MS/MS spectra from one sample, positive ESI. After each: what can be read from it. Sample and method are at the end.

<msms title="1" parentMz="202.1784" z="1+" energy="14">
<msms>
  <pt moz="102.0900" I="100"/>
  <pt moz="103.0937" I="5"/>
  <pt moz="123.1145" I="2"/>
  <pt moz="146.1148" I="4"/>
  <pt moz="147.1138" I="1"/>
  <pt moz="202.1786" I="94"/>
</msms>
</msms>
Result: Likely 4-Hydroxy-1-(2-hydroxyethyl)-2,2,6,6-tetramethylpiperidine, CC1(C)CC(O)CC(C)(C)N1CCO (C11H23NO2, [M+H]+). Likely class: Piperidines. Estimated probability 0.71. Retention time: 96 s.
Annotated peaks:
102.0900 C5H12NO+
202.1786 precursor
Structure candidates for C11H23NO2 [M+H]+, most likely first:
4-Hydroxy-1-(2-hydroxyethyl)-2,2,6,6-tetramethylpiperidine, CC1(C)CC(O)CC(C)(C)N1CCO, p=0.71
1-(2-hydroxyethyl)-2,2,5,6-tetramethylpiperidin-4-ol, CC1C(O)CC(C)(C)N(CCO)C1C, p=0.03
something else, p=0.26

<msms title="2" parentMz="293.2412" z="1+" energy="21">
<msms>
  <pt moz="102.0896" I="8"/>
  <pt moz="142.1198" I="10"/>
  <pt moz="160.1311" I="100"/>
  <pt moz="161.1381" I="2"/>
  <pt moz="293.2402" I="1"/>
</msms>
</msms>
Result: [M+H]+ of C14H32N2O4; best candidate, uncertain: Edetol, CC(O)CN(CCN(CC(C)O)CC(C)O)CC(C)O. Likely class: Organonitrogen compounds. Estimated probability 0.53. Retention time: 96 s.
Annotated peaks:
102.0896 C5H12NO+
160.1311 C8H18NO2+
293.2402 precursor
Structure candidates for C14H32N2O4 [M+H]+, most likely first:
Edetol, CC(O)CN(CCN(CC(C)O)CC(C)O)CC(C)O, p=0.53
something else, p=0.47

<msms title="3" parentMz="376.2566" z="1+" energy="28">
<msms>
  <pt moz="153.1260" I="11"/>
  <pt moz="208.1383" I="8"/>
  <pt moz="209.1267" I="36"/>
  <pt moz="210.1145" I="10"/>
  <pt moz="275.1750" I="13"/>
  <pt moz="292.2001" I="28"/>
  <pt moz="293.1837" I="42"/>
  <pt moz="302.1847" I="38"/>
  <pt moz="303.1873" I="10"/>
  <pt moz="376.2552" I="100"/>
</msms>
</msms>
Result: [M+H]+ of C21H33N3O3; a weak lead is CC(C)(C)C(=O)Nc1cc(NC(=O)C(C)(C)C)cc(NC(=O)C(C)(C)C)c1 or something close to it. Likely class: Benzene and substituted derivatives. Estimated probability 0.52. Retention time: 96 s.
Annotated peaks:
153.1260 C10H17O+
209.1267 C11H17N2O2+
292.2001 C18H28O3+•
293.1837 C16H25N2O3+
302.1847 C19H26O3+•
376.2552 precursor
Structure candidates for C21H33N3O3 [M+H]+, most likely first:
CC(C)(C)C(=O)Nc1cc(NC(=O)C(C)(C)C)cc(NC(=O)C(C)(C)C)c1, p=0.39
something else, p=0.61

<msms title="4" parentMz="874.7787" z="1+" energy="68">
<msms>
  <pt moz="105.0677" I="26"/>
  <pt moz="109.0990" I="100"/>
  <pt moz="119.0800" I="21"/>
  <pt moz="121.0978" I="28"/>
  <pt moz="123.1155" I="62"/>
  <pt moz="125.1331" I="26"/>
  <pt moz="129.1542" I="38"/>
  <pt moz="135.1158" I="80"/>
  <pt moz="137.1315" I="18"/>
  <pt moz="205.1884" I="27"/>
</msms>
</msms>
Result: Best ion formula, uncertain: C55H104NO6+. Retention time: 98 s.
Annotated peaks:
109.0990 C8H13+
123.1155 C9H15+
135.1158 C10H15+
137.1315 C10H17+

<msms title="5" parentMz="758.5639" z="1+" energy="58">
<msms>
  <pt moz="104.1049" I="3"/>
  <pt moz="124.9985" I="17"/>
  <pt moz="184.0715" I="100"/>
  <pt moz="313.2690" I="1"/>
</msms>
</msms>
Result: Probably PC 34:2, C42H80NO8P, as [M+H]+. Estimated probability 0.81. Retention time: 98 s.
Annotated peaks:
124.9985 C2H6O4P+
184.0715 C5H15NO4P+

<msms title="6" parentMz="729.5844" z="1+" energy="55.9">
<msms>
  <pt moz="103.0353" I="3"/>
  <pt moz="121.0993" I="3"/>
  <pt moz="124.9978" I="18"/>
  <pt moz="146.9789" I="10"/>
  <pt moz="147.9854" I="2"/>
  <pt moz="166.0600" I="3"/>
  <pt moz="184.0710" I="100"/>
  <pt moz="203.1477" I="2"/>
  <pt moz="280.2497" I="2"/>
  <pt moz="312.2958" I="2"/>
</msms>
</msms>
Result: Ion C41H82N2O6P+, likely [M+H]+ of C41H81N2O6P; structure open. Likely class: Sphingolipids. Estimated probability 0.97. Retention time: 99 s.
Annotated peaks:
124.9978 C2H6O4P+
184.0710 C5H15NO4P+

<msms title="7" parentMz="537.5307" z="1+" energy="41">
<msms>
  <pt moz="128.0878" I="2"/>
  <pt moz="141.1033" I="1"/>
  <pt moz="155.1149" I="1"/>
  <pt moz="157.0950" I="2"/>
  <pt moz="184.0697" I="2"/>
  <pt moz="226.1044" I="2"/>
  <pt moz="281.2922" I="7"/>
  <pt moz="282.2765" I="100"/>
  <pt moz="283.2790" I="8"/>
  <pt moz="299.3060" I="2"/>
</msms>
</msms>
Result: The ion is C34H69N2O2+. A better scan would help confirm this. Estimated probability 0.98. Retention time: 103 s.
Annotated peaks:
281.2922 C18H37N2+
282.2765 C18H36NO+

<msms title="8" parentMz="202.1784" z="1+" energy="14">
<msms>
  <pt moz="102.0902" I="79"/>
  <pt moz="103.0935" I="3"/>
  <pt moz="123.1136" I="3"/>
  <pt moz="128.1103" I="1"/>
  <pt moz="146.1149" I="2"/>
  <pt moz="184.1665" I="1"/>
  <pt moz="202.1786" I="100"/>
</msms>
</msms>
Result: Likely 4-Hydroxy-1-(2-hydroxyethyl)-2,2,6,6-tetramethylpiperidine, CC1(C)CC(O)CC(C)(C)N1CCO (C11H23NO2, [M+H]+). Likely class: Piperidines. Estimated probability 0.71. Retention time: 104 s.
Annotated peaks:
102.0902 C5H12NO+
202.1786 precursor
Structure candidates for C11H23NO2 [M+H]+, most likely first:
4-Hydroxy-1-(2-hydroxyethyl)-2,2,6,6-tetramethylpiperidine, CC1(C)CC(O)CC(C)(C)N1CCO, p=0.71
1-(2-hydroxyethyl)-2,2,5,6-tetramethylpiperidin-4-ol, CC1C(O)CC(C)(C)N(CCO)C1C, p=0.03
something else, p=0.26

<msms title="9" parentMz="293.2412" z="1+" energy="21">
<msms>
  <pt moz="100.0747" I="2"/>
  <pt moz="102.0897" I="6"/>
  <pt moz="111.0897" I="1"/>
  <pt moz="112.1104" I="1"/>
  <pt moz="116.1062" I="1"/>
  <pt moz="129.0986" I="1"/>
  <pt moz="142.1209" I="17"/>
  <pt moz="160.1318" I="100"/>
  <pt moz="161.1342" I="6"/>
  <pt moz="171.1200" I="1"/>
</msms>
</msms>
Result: [M+H]+ of C14H32N2O4; best candidate, uncertain: Edetol, CC(O)CN(CCN(CC(C)O)CC(C)O)CC(C)O. Likely class: Organonitrogen compounds. Estimated probability 0.53. Retention time: 105 s.
Annotated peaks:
102.0897 C5H12NO+
142.1209 C8H16NO+
160.1318 C8H18NO2+
Structure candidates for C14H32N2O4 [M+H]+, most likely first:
Edetol, CC(O)CN(CCN(CC(C)O)CC(C)O)CC(C)O, p=0.53
something else, p=0.47

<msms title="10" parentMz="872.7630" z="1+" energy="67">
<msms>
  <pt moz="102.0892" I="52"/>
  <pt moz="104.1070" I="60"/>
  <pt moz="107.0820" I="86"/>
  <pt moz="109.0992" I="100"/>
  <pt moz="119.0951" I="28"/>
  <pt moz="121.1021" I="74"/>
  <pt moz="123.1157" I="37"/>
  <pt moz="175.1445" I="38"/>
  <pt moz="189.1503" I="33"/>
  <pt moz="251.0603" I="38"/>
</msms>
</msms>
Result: Best ion formula, uncertain: C55H102NO6+. A better scan would help confirm this. Retention time: 105 s.

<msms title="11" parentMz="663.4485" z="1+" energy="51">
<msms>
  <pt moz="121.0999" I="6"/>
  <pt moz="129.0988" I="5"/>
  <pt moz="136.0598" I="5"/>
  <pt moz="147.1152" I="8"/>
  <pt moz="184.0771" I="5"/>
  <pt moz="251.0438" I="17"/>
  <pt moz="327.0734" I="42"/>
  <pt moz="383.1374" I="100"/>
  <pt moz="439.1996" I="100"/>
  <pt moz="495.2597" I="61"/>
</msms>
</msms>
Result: [M+H]+ of C42H63O4P; probably Tris(2,4-di-tert-butylphenyl)phosphate, CC(C)(C)c1ccc(OP(=O)(Oc2ccc(C(C)(C)C)cc2C(C)(C)C)Oc2ccc(C(C)(C)C)cc2C(C)(C)C)c(C(C)(C)C)c1 or a near isomer. Likely class: Organic phosphoric acids and derivatives. Estimated probability 0.79. Retention time: 112 s.
Annotated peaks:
121.0999 C9H13+
147.1152 C11H15+
251.0438 C12H12O4P+
383.1374 C22H24O4P+
439.1996 C26H32O4P+
495.2597 C30H40O4P+
Structure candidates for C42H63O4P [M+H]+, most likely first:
Tris(2,4-di-tert-butylphenyl)phosphate, CC(C)(C)c1ccc(OP(=O)(Oc2ccc(C(C)(C)C)cc2C(C)(C)C)Oc2ccc(C(C)(C)C)cc2C(C)(C)C)c(C(C)(C)C)c1, p=0.41
tris(3,5-ditert-butylphenyl) phosphate, CC(C)(C)c1cc(OP(=O)(Oc2cc(C(C)(C)C)cc(C(C)(C)C)c2)Oc2cc(C(C)(C)C)cc(C(C)(C)C)c2)cc(C(C)(C)C)c1, p=0.03
something else, p=0.56

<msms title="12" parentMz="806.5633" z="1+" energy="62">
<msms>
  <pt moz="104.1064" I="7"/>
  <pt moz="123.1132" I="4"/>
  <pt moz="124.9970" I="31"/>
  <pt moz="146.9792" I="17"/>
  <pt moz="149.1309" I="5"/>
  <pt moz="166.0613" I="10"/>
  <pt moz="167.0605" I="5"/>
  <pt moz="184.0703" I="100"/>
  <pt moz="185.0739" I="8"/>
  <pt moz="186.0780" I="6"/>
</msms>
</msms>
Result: Ion C46H81NO8P+, likely [M+H]+ of C46H80NO8P; structure open. Likely class: Glycerophospholipids. Estimated probability 0.87. Retention time: 112 s.
Annotated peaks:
104.1064 C5H14NO+
149.1309 C11H17+
166.0613 C5H13NO3P+
184.0703 C5H15NO4P+

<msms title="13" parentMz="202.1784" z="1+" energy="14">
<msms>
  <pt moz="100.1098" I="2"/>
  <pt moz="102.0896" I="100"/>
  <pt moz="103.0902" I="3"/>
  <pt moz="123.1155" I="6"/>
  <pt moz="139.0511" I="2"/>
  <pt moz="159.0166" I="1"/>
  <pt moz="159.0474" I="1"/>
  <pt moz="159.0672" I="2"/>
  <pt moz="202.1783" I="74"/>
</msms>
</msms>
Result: Likely 4-Hydroxy-1-(2-hydroxyethyl)-2,2,6,6-tetramethylpiperidine, CC1(C)CC(O)CC(C)(C)N1CCO (C11H23NO2, [M+H]+). Likely class: Piperidines. Estimated probability 0.71. Retention time: 114 s.
Annotated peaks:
102.0896 C5H12NO+
123.1155 C9H15+
202.1783 precursor
Structure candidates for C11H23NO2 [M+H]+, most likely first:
4-Hydroxy-1-(2-hydroxyethyl)-2,2,6,6-tetramethylpiperidine, CC1(C)CC(O)CC(C)(C)N1CCO, p=0.71
1-(2-hydroxyethyl)-2,2,5,6-tetramethylpiperidin-4-ol, CC1C(O)CC(C)(C)N(CCO)C1C, p=0.03
something else, p=0.26

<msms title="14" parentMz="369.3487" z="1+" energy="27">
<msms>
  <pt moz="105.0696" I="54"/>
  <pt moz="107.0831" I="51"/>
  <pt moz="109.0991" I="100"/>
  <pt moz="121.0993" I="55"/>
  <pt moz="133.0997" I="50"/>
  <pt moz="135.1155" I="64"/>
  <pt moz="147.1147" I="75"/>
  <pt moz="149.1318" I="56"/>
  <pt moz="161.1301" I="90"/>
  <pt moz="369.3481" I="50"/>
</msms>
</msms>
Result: [M+H-H2O]+ of C27H46O; probably Cholesterol, CC(C)CCCC(C)C1CCC2C3CC=C4CC(O)CCC4(C)C3CCC12C or a near isomer. A better scan would help confirm this. Estimated probability 0.76. Retention time: 114 s.
Annotated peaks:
105.0696 C8H9+
109.0991 C8H13+
121.0993 C9H13+
133.0997 C10H13+
135.1155 C10H15+
147.1147 C11H15+
149.1318 C11H17+
161.1301 C12H17+
369.3481 precursor
Structure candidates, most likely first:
Cholesterol, CC(C)CCCC(C)C1CCC2C3CC=C4CC(O)CCC4(C)C3CCC12C as [M+H-H2O]+, p=0.15
CC(C)CCCC(C)C1CCC2C3C=CC4=CCCCC4(C)C3CCC12C as [M+H]+, p=0.09
CCCCCCC(C)C1CCC2C3CC=C4CC(O)CCC4(C)C3CCC12C as [M+H-H2O]+, p=0.06
5-beta-cholestan-3-beta,6-beta-diol, CC(C)CCCC(C)C1CCC2C3CC(O)C4CC(O)CCC4(C)C3CCC12C as [M+H-2H2O]+, p=0.05
5beta-cholestane-3alpha,7alpha-diol, CC(C)CCCC(C)C1CCC2C3C(O)CC4CC(O)CCC4(C)C3CCC12C as [M+H-2H2O]+, p=0.04
something else, p=0.61

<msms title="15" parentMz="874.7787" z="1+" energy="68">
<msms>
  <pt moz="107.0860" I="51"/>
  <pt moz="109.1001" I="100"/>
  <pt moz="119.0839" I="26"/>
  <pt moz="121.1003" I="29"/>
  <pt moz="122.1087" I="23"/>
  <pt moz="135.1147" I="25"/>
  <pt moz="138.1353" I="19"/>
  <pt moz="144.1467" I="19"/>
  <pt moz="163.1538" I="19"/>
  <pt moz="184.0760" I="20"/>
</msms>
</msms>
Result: Best ion formula, uncertain: C55H104NO6+. Retention time: 114 s.

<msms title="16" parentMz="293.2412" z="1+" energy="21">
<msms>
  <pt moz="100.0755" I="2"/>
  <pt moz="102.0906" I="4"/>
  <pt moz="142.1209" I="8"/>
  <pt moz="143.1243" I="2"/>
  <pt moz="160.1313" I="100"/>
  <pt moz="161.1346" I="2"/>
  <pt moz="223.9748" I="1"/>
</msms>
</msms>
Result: [M+H]+ of C14H32N2O4; best candidate, uncertain: Edetol, CC(O)CN(CCN(CC(C)O)CC(C)O)CC(C)O. Likely class: Organonitrogen compounds. Estimated probability 0.53. Retention time: 115 s.
Annotated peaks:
102.0906 C5H12NO+
142.1209 C8H16NO+
160.1313 C8H18NO2+
Structure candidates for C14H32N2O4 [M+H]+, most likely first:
Edetol, CC(O)CN(CCN(CC(C)O)CC(C)O)CC(C)O, p=0.53
something else, p=0.47

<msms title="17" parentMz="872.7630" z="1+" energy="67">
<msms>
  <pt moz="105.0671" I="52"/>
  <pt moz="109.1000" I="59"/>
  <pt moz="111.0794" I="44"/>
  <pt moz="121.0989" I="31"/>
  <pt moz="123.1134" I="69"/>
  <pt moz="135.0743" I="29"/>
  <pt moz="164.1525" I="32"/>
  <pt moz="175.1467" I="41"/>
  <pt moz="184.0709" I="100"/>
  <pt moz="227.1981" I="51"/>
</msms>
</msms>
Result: Small ions: 111.0794 C7H11O+, 109.1000 C8H13+. Retention time: 115 s.

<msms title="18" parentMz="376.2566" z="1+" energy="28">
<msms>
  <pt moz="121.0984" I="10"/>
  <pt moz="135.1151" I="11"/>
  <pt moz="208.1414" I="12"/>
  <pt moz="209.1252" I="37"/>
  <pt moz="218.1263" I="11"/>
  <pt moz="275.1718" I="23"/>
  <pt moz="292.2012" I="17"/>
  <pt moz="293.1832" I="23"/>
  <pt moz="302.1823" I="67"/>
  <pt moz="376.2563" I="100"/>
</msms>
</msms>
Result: [M+H]+ of C21H33N3O3; a weak lead is CC(C)(C)C(=O)Nc1cc(NC(=O)C(C)(C)C)cc(NC(=O)C(C)(C)C)c1 or something close to it. Likely class: Benzene and substituted derivatives. Estimated probability 0.52. Retention time: 117 s.
Annotated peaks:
135.1151 C10H15+
208.1414 C11H18N3O+
209.1252 C11H17N2O2+
218.1263 C12H16N3O+
275.1718 C16H23N2O2+
293.1832 C16H25N2O3+
302.1823 C17H24N3O2+
376.2563 precursor
Structure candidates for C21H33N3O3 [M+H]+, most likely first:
CC(C)(C)C(=O)Nc1cc(NC(=O)C(C)(C)C)cc(NC(=O)C(C)(C)C)c1, p=0.39
something else, p=0.61

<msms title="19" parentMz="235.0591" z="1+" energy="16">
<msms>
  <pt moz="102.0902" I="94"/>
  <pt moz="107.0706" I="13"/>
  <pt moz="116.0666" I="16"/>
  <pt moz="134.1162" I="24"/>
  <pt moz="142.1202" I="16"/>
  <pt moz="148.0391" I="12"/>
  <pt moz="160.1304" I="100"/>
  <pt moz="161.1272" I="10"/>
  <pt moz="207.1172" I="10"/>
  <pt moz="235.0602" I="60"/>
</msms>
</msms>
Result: Small ions: 102.0902 C5H12NO+. Retention time: 118 s.

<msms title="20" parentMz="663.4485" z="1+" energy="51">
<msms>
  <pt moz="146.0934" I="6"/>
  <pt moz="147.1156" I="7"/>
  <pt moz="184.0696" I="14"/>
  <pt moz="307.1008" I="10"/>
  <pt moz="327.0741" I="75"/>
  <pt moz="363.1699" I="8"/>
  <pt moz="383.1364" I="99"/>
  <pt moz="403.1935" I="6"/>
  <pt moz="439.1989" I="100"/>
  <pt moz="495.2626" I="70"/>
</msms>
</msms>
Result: [M+H]+ of C42H63O4P; probably Tris(2,4-di-tert-butylphenyl)phosphate, CC(C)(C)c1ccc(OP(=O)(Oc2ccc(C(C)(C)C)cc2C(C)(C)C)Oc2ccc(C(C)(C)C)cc2C(C)(C)C)c(C(C)(C)C)c1 or a near isomer. Likely class: Organic phosphoric acids and derivatives. Estimated probability 0.79. Retention time: 120 s.
Annotated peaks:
147.1156 C11H15+
327.0741 C18H16O4P+
363.1699 C27H23O+
383.1364 C22H24O4P+
439.1989 C26H32O4P+
Structure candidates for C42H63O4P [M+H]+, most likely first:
Tris(2,4-di-tert-butylphenyl)phosphate, CC(C)(C)c1ccc(OP(=O)(Oc2ccc(C(C)(C)C)cc2C(C)(C)C)Oc2ccc(C(C)(C)C)cc2C(C)(C)C)c(C(C)(C)C)c1, p=0.41
tris(3,5-ditert-butylphenyl) phosphate, CC(C)(C)c1cc(OP(=O)(Oc2cc(C(C)(C)C)cc(C(C)(C)C)c2)Oc2cc(C(C)(C)C)cc(C(C)(C)C)c2)cc(C(C)(C)C)c1, p=0.03
something else, p=0.56

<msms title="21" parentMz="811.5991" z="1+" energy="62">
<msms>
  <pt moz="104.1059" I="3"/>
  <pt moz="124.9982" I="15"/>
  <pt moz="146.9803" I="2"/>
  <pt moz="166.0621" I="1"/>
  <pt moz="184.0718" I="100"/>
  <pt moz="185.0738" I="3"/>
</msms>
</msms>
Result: Probably PC 38:4, C46H84NO8P, as [M+H]+. What was isolated is the M+1 isotope of that ion. Estimated probability 0.84. Retention time: 120 s.

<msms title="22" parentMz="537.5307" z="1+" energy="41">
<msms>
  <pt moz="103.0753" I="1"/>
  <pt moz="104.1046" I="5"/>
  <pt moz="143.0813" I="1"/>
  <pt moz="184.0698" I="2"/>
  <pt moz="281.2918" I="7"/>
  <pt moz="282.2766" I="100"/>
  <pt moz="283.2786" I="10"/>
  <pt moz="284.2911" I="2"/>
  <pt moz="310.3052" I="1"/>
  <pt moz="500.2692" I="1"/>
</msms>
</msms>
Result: The ion is C34H69N2O2+. A better scan would help confirm this. Estimated probability 0.98. Retention time: 124 s.
Annotated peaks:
281.2918 C18H37N2+
282.2766 C18H36NO+

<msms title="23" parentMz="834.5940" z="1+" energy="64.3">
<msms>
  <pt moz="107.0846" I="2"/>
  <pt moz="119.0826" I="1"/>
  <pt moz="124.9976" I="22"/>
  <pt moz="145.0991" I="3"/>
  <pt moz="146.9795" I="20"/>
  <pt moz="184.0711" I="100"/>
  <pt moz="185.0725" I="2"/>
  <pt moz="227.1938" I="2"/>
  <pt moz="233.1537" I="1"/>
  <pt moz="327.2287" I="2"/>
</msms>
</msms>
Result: Probably PC 40:6, C48H84NO8P, as [M+H]+. Estimated probability 0.85. Retention time: 127 s.
Annotated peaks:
124.9976 C2H6O4P+
184.0711 C5H15NO4P+

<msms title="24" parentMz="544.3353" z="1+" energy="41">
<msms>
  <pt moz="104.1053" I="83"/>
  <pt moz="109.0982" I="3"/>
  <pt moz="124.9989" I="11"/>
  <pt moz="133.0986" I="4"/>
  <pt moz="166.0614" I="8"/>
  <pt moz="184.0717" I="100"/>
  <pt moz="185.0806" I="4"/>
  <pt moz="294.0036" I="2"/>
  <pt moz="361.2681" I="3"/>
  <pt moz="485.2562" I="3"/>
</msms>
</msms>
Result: Best ion formula, uncertain: C26H52NNaO7P+. Another ion of the same compound would help confirm this. Estimated probability 0.81. Retention time: 128 s.
Annotated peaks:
104.1053 C5H14NO+

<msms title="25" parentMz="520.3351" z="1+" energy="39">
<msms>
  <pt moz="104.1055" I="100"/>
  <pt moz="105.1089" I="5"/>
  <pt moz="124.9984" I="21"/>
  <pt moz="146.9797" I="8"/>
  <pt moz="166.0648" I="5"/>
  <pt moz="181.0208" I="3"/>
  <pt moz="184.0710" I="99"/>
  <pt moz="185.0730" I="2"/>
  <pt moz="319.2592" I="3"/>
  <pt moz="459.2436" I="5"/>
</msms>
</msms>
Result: Ion C26H51NO7P+, likely [M+H]+ of C26H50NO7P; structure open. Likely class: Glycerophospholipids. Estimated probability 0.94. Retention time: 130 s.
Annotated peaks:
104.1055 C5H14NO+
124.9984 C2H6O4P+
184.0710 C5H15NO4P+

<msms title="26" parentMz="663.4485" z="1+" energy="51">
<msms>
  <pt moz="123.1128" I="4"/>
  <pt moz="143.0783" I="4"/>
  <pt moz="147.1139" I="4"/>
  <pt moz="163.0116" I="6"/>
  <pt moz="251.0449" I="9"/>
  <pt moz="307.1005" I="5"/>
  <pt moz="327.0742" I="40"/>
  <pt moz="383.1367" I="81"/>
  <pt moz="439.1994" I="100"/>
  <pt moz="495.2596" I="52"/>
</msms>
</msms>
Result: [M+H]+ of C42H63O4P; probably Tris(2,4-di-tert-butylphenyl)phosphate, CC(C)(C)c1ccc(OP(=O)(Oc2ccc(C(C)(C)C)cc2C(C)(C)C)Oc2ccc(C(C)(C)C)cc2C(C)(C)C)c(C(C)(C)C)c1 or a near isomer. Likely class: Organic phosphoric acids and derivatives. Estimated probability 0.79. Retention time: 130 s.
Annotated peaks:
251.0449 C12H12O4P+
327.0742 C18H16O4P+
383.1367 C22H24O4P+
439.1994 C26H32O4P+
495.2596 C30H40O4P+
Structure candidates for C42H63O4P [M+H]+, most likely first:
Tris(2,4-di-tert-butylphenyl)phosphate, CC(C)(C)c1ccc(OP(=O)(Oc2ccc(C(C)(C)C)cc2C(C)(C)C)Oc2ccc(C(C)(C)C)cc2C(C)(C)C)c(C(C)(C)C)c1, p=0.41
tris(3,5-ditert-butylphenyl) phosphate, CC(C)(C)c1cc(OP(=O)(Oc2cc(C(C)(C)C)cc(C(C)(C)C)c2)Oc2cc(C(C)(C)C)cc(C(C)(C)C)c2)cc(C(C)(C)C)c1, p=0.03
something else, p=0.56

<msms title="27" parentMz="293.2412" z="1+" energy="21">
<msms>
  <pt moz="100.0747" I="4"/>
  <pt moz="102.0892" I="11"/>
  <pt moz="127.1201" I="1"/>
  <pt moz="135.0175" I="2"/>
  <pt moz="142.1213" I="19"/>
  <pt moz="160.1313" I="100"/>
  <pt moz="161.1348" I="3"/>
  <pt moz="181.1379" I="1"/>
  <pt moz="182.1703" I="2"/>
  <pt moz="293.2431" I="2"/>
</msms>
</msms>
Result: [M+H]+ of C14H32N2O4; best candidate, uncertain: Edetol, CC(O)CN(CCN(CC(C)O)CC(C)O)CC(C)O. Likely class: Organonitrogen compounds. Estimated probability 0.53. Retention time: 130 s.
Annotated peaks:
142.1213 C8H16NO+
160.1313 C8H18NO2+
293.2431 precursor
Structure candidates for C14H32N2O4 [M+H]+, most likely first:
Edetol, CC(O)CN(CCN(CC(C)O)CC(C)O)CC(C)O, p=0.53
something else, p=0.47

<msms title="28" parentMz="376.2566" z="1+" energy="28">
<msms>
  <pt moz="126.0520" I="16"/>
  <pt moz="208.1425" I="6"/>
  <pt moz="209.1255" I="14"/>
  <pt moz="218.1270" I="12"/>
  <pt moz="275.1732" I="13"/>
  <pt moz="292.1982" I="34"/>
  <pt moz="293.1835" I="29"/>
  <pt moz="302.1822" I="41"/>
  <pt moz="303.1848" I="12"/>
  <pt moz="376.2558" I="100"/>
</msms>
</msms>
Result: [M+H]+ of C21H33N3O3; a weak lead is CC(C)(C)C(=O)Nc1cc(NC(=O)C(C)(C)C)cc(NC(=O)C(C)(C)C)c1 or something close to it. Likely class: Benzene and substituted derivatives. Estimated probability 0.52. Retention time: 134 s.
Annotated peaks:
208.1425 C11H18N3O+
209.1255 C11H17N2O2+
218.1270 C12H16N3O+
275.1732 C16H23N2O2+
292.1982 C16H26N3O2+
293.1835 C16H25N2O3+
302.1822 C17H24N3O2+
376.2558 precursor
Structure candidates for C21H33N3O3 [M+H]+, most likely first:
CC(C)(C)C(=O)Nc1cc(NC(=O)C(C)(C)C)cc(NC(=O)C(C)(C)C)c1, p=0.39
something else, p=0.61

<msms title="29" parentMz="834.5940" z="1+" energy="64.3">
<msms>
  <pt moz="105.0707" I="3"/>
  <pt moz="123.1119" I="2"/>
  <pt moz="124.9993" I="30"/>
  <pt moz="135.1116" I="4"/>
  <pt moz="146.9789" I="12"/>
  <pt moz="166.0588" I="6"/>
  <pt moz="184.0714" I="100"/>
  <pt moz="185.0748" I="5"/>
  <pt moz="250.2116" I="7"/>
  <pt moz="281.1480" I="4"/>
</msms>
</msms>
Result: Best ion formula, uncertain: C46H86NNaO8P+. Another ion of the same compound would help confirm this. Estimated probability 0.74. Retention time: 136 s.
Annotated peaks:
250.2116 C14H29NNaO+

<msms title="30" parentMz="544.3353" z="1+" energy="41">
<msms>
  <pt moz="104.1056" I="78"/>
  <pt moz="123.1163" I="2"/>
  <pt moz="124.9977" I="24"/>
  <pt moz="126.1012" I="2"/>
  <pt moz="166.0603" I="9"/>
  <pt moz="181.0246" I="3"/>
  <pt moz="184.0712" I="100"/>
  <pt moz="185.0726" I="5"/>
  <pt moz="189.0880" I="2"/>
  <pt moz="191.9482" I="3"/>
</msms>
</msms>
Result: Probably LPC 20:4, C28H50NO7P, as [M+H]+. Estimated probability 0.88. Retention time: 137 s.
Annotated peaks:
104.1056 C5H14NO+
124.9977 C2H6O4P+
166.0603 C5H13NO3P+
184.0712 C5H15NO4P+

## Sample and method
Sample origin: Homo sapiens
MS platform: Agilent 6550 QTOF
Clinical group: unexplained infertility
Method: HILIC positive mode
Material: follicular fluid
Sample: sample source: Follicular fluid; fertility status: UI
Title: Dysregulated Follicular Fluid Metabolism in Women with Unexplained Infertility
